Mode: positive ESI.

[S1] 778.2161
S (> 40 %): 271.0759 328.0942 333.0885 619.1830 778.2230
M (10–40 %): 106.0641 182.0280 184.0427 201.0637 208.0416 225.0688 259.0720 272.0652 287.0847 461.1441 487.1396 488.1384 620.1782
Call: Small ions: 106.0641 C7H8N+. No formula scored well. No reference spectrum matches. Retention 3.1 min.

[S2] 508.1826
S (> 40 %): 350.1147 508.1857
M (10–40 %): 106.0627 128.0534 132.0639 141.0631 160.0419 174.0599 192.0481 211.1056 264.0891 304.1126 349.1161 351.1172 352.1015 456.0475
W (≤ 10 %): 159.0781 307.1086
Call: Tentative composition C22H30N5O7S+. This scan alone may not settle the call. Estimated probability 0.64. Retention 3.1 min.
Peak assignments: m/z 128.0534 C6H10NS+ | m/z 160.0419 C6H10NO2S+ | m/z 192.0481 C10H10NOS+ | m/z 508.1857 C22H30N5O7S+ (precursor)

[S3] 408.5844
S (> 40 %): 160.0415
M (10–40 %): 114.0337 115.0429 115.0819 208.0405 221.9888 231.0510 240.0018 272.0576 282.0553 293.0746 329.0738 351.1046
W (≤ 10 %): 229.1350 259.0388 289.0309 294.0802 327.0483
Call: No formula scored well. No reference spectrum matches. Retention 3.1 min.

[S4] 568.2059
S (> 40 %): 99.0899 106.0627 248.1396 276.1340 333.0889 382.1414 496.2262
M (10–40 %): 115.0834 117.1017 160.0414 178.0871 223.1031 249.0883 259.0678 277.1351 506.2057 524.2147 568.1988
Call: Tentative composition C24H34N5O9S+. Estimated probability 0.74. Retention 3.1 min.
Peak assignments: m/z 117.1017 C5H13N2O+ | m/z 223.1031 C6H15N4O5+ | m/z 248.1396 C13H18N3O2+ | m/z 259.0678 C8H11N4O6+ | m/z 276.1340 C14H18N3O3+ | m/z 333.0889 C16H17N2O4S+ | m/z 496.2262 C23H34N3O9+ loss of CN2S | m/z 506.2057 C23H32N5O6S+ loss of CH2O3 | m/z 524.2147 C23H34N5O7S+ loss of CO2

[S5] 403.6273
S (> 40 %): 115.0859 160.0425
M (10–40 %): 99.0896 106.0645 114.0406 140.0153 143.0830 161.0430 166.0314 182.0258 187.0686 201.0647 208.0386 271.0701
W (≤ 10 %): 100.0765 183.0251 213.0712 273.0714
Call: Small ions: 115.0859 C5H11N2O+, 106.0645 C7H8N+, 100.0765 C5H10NO+. No formula scored well. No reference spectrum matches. Retention 3.2 min.

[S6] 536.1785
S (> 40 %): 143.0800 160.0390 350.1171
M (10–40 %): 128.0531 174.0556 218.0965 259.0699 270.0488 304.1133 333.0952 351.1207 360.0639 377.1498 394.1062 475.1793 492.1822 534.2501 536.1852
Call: Tentatively CCN1CCN(C(=O)NC(C(=O)NC(C(=O)O)C2NC(C(=O)O)C(C)(C)S2)c2ccccc2)C(=O)C1=O or a related isomer (C23H29N5O8S, [M+H]+). Estimated probability 0.70. Retention 3.2 min.
Peak assignments: m/z 128.0531 C6H10NS+ | m/z 160.0390 C9H6NO2+ | m/z 174.0556 C10H8NO2+ | m/z 350.1171 C16H20N3O4S+ loss of C7H10N2O4 | m/z 360.0639 C16H14N3O5S+ loss of C7H16N2O3 | m/z 394.1062 C17H20N3O6S+ loss of C6H10N2O2 | m/z 475.1793 C22H27N4O8+ loss of CH3NS | m/z 536.1852 C23H30N5O8S+ (precursor)
Possible structures for C23H29N5O8S [M+H]+ (probability): CCN1CCN(C(=O)NC(C(=O)NC(C(=O)O)C2NC(C(=O)O)C(C)(C)S2)c2ccccc2)C(=O)C1=O: 0.70 | something else: 0.30

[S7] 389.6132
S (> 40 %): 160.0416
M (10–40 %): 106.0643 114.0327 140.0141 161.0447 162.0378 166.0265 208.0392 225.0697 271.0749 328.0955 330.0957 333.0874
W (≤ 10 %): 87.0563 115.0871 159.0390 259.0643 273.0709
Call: Small ions: 115.0871 C5H11N2O+, 106.0643 C7H8N+. No formula scored well. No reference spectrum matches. Retention 3.2 min.

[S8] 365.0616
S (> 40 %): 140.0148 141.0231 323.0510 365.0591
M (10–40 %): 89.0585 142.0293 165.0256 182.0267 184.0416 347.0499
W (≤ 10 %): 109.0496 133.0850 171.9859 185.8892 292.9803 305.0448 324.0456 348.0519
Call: Likely formula C16H16N2O4S2 ([M+H]+, ion C16H17N2O4S2+). Class: Benzene and substituted derivatives. Estimated probability 0.92. Retention 3.3 min.
Peak assignments: m/z 109.0496 C3H9O4+ | m/z 141.0231 C6H7NOS+• | m/z 182.0267 C8H8NO2S+ loss of C8H9NO2S | m/z 184.0416 C8H10NO2S+ loss of C8H7NO2S | m/z 323.0510 C14H15N2O3S2+ loss of C2H2O | m/z 347.0499 C16H15N2O3S2+ loss of H2O | m/z 365.0591 C16H17N2O4S2+ (precursor)
Possible structures for C16H16N2O4S2 [M+H]+ (probability): CC(=O)Nc1ccc(O)c(SSc2cc(NC(C)=O)ccc2O)c1: 0.30 | CC(=O)Nc1ccc(SSc2ccc(NC(C)=O)c(O)c2)cc1O (in silico): 0.07 | something else: 0.63

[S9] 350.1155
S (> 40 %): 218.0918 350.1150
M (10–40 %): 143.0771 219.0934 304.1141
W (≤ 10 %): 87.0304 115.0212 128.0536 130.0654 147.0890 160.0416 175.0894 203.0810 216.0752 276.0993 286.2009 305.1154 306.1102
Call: Likely formula C16H19N3O4S ([M+H]+, ion C16H20N3O4S+). This scan alone may not settle the call. Estimated probability 0.78. Retention 3.4 min.
Peak assignments: m/z 115.0212 C5H7OS+ | m/z 128.0536 C6H10NS+ | m/z 130.0654 C9H8N+ | m/z 160.0416 C6H10NO2S+ loss of C10H10N2O2 | m/z 175.0894 C7H15N2OS+ loss of C9H5NO3 | m/z 203.0810 C11H11N2O2+ loss of C5H9NO2S | m/z 216.0752 C11H10N3O2+ loss of C5H10O2S | m/z 218.0918 C11H12N3O2+ loss of C5H8O2S | m/z 350.1150 C16H20N3O4S+ (precursor)
Possible structures for C16H19N3O4S [M+H]+ (probability): Ampicillin, CC1(C)SC2C(NC(=O)C(N)c3ccccc3)C(=O)N2C1C(=O)O: 0.19 | CC1(C)SC(C2NC(=O)C(c3ccccc3)NC2=O)NC1C(=O)O: 0.08 | something else: 0.73

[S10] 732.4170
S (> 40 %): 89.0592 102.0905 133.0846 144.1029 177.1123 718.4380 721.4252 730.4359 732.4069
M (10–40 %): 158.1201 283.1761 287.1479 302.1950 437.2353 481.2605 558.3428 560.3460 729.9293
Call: Small ions: 89.0592 C4H9O2+. No formula scored well. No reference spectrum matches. Retention 3.7 min.

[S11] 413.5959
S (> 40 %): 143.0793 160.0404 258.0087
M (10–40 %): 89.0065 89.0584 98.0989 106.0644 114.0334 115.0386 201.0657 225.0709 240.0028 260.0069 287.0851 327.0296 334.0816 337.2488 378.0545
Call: Small ions: 115.0386 C5H7O3+, 106.0644 C7H8N+. No formula scored well. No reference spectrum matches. Retention 3.7 min.

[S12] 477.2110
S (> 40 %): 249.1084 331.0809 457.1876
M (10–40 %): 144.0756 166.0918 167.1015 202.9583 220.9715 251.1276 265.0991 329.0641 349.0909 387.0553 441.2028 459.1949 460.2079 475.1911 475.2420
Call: Small ions: 144.0756 C5H10N3O2+. No formula scored well. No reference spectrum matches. Retention 3.8 min.

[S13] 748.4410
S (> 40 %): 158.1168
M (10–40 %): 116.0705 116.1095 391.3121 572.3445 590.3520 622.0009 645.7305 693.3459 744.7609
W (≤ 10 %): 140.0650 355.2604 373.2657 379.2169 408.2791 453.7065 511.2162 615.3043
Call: Small ions: 116.0705 C5H10NO2+. No formula scored well. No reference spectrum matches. Retention 4.1 min.

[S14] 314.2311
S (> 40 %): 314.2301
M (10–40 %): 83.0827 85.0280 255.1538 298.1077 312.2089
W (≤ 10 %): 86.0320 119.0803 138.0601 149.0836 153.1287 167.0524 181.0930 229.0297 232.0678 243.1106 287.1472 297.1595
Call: The ion is C17H32NO4+. This scan alone may not settle the call. Retention 4.2 min.

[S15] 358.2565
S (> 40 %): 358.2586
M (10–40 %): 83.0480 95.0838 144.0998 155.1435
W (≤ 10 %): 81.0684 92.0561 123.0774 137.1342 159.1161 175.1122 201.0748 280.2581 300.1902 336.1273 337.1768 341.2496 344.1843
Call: Small ions: 159.1161 C12H15+, 155.1435 C10H19O+. No formula scored well. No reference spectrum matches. Retention 4.4 min.

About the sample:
Species: Homo sapiens
MS platform: maXis
Study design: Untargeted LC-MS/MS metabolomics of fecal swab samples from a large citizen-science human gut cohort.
Material: feces
Clinical group: unhealthy (not otherwise specified)
Extract: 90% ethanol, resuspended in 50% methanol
Data set: AmericanGut3K dataset
Accession: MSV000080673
